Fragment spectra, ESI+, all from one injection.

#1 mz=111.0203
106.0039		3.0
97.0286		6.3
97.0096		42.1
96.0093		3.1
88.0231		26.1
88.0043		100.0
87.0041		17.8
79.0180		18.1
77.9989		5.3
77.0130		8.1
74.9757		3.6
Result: Unknown. RT = 222 s

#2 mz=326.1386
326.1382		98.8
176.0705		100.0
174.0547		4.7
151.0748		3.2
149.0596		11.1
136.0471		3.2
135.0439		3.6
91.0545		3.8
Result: [M+H]+ of C19H19NO4; a weak lead is Nandinine, COc1ccc2c(c1O)CN1CCc3cc4c(cc3C1C2)OCO4 or something close to it. Class: Protoberberine alkaloids and derivatives. Estimated probability 0.69. RT = 215 s.
Candidates for C19H19NO4 [M+H]+, with the chance of each: COc1c(O)ccc2c1CN1CCc3cc4c(cc3C1C2)OCO4, p=0.30 | Nandinine, COc1ccc2c(c1O)CN1CCc3cc4c(cc3C1C2)OCO4, p=0.26 | COc1cc2c(cc1O)CC1c3cc4c(cc3CCN1C2)OCO4, p=0.04 | other, p=0.40
Fragment ions: 149.0596 C9H9O2+ (C10H11NO2 lost) | 174.0547 C10H8NO2+ (C9H12O2 lost) | 176.0705 C10H10NO2+ (C9H10O2 lost) | 326.1382 precursor

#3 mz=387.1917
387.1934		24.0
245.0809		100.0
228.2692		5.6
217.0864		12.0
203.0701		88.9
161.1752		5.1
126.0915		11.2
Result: [M+H]+ of C21H26N2O5; a weak lead is COc1ccc2c(C)c(CCC(=O)NCCCN3CCCC3=O)c(=O)oc2c1 or something close to it. Class: Coumarins and derivatives. Estimated probability 0.52. RT = 231 s.
Candidates for C21H26N2O5 [M+H]+, with the chance of each: COc1ccc2c(C)c(CCC(=O)NCCCN3CCCC3=O)c(=O)oc2c1, p=0.18 | Cc1c(CCC(=O)NCCCN2CCCC2=O)c(=O)oc2c(C)c(O)ccc12, p=0.05 | other, p=0.77
Fragment ions: 126.0915 C7H12NO+ | 203.0701 C12H11O3+ (C9H16N2O2 lost) | 217.0864 C13H13O3+ (C8H14N2O2 lost) | 245.0809 C14H13O4+ (C7H14N2O lost) | 387.1934 precursor

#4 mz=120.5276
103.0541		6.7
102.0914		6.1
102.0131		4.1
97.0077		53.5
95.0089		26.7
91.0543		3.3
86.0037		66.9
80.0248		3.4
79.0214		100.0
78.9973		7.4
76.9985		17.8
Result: Unassigned. RT = 232 s

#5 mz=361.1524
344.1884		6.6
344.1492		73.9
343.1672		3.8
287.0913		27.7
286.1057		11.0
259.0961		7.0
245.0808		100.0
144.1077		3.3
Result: Tentative formulas, best first: C15H26N2O6P+ 0.23. RT = 226 s

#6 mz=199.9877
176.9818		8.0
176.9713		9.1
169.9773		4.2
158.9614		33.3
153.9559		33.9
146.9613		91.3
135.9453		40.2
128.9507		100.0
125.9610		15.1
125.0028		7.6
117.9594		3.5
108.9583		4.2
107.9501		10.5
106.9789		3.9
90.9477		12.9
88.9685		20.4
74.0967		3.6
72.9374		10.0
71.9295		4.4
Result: Reads as inorganic or metal-containing ion. Estimated probability 0.80. RT = 206 s

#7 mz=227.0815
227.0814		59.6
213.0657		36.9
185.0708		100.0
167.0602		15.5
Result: Tentatively methyl 9H-pyrido[3,4-b]indole-3-carboxylate, COC(=O)c1cc2c(cn1)[nH]c1ccccc12 (C13H10N2O2, [M+H]+). Estimated probability 0.63. RT = 214 s.
Candidates for C13H10N2O2 [M+H]+, with the chance of each: methyl 9H-pyrido[3,4-b]indole-3-carboxylate, COC(=O)c1cc2c(cn1)[nH]c1ccccc12, p=0.63 | COC(=O)c1nccc2c1[nH]c1ccccc12, p=0.12 | other, p=0.25
Fragment ions: 167.0602 C11H7N2+ (C2H4O2 lost) | 185.0708 C11H9N2O+ (C2H2O lost) | 213.0657 C12H9N2O2+ (CH2 lost) | 227.0814 precursor

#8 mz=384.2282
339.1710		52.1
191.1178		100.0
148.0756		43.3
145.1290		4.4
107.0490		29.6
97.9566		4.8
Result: Tentative formulas, best first: C22H30N3O3+ 0.88. Top candidate: [M+H]+ of C22H29N3O3. If C22H30N3O3+: assigned ions: 339.1710 C20H23N2O3+, 191.1178 C11H15N2O+, 148.0756 C9H10NO+, 107.0490 C7H7O+. Losses from the precursor: C2H7N to 339.1710. RT = 209 s

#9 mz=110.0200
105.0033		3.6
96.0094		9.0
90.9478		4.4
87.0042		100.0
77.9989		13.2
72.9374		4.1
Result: Likely magnesium adduct ion: MgC2H4N3O+. Estimated probability 0.92. RT = 219 s

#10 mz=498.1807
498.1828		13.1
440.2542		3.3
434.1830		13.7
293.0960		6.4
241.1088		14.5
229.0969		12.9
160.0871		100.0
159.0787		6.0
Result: Likely formula C24H27N5O5S ([M+H]+, ion C24H28N5O5S+). Class: Carboxylic acids and derivatives. Estimated probability 0.88. RT = 220 s.
Candidates for C24H27N5O5S [M+H]+, with the chance of each: CS(=O)CCC(NC(=O)N1CCn2c1nc1ccccc12)C(=O)NC(Cc1ccccc1)C(=O)O (in silico), p=0.17 | other, p=0.83
Fragment ions: 160.0871 C9H10N3+ | 241.1088 C13H13N4O+ | 434.1830 C23H24N5O4+ (CH4OS lost) | 498.1828 precursor

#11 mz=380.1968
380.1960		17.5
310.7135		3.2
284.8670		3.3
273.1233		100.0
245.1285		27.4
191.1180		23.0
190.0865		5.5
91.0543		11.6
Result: Likely O=C(CCC(=O)N1CC2CC(C1)c1cccc(=O)n1C2)NCc1ccccc1 (C22H25N3O3, [M+H]+). Class: Lupin alkaloids. Estimated probability 0.85. RT = 210 s.
Candidates for C22H25N3O3 [M+H]+, with the chance of each: O=C(CCC(=O)N1CC2CC(C1)c1cccc(=O)n1C2)NCc1ccccc1, p=0.85 | other, p=0.15
Fragment ions: 91.0543 C7H7+ benzyl/tropylium | 190.0865 C11H12NO2+ (C11H14N2O lost) | 191.1180 C11H15N2O+ (C11H11NO2 lost) | 245.1285 C14H17N2O2+ (C8H9NO lost) | 273.1233 C15H17N2O3+ (C7H9N lost) | 380.1960 precursor

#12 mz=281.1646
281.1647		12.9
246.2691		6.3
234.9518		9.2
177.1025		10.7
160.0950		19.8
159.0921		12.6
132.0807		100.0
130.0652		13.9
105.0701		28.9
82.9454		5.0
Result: Tentatively CC(NC(=O)C1Cc2ccccc2CN1)c1ccccc1 (C18H20N2O, [M+H]+). Estimated probability 0.59. RT = 212 s.
Candidates for C18H20N2O [M+H]+, with the chance of each: CC(NC(=O)C1Cc2ccccc2CN1)c1ccccc1, p=0.59 | CC(NC1CCc2ccccc2NC1=O)c1ccccc1, p=0.06 | Cc1ccc(CNC(=O)C2Cc3ccccc3CN2)cc1, p=0.04 | O=C(NCCc1ccccc1)C1Cc2ccccc2CN1, p=0.04 | Cc1cccc(CNC(=O)C2Cc3ccccc3CN2)c1, p=0.04 | other, p=0.23
Fragment ions: 105.0701 C8H9+ (C10H12N2O lost) | 130.0652 C9H8N+ (C9H13NO lost) | 132.0807 C9H10N+ (C9H11NO lost) | 159.0921 C10H11N2+ (C8H10O lost) | 177.1025 C10H13N2O+ (C8H8 lost) | 281.1647 precursor

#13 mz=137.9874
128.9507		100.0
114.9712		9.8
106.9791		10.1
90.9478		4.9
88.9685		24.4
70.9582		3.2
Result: Reads as inorganic or metal-containing ion. Estimated probability 0.80. RT = 207 s

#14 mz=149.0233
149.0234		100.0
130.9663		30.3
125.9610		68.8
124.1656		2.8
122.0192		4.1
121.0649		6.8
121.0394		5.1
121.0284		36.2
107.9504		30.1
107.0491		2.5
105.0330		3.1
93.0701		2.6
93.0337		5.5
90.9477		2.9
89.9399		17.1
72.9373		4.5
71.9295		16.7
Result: Reads as inorganic or metal-containing ion. Estimated probability 0.80. RT = 214 s

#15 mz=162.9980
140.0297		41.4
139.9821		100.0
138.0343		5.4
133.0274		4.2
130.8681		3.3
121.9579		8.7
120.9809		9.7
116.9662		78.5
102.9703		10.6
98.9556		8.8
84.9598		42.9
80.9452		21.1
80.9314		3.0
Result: Reads as inorganic or metal-containing ion. Estimated probability 0.80. RT = 230 s

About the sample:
MS platform: Q Exactive
Preparation in this study: Natural products mixture analysed on a Q Exactive with a 10 cm C18 column.
Study design: A mixture of natural products from the NIH collection was analysed by LC-MS on a Q Exactive.
Run details: material: NIH natural products mixture; method: Q Exactive, C18 column 10 cm
Dataset: NIH NP mixture UV
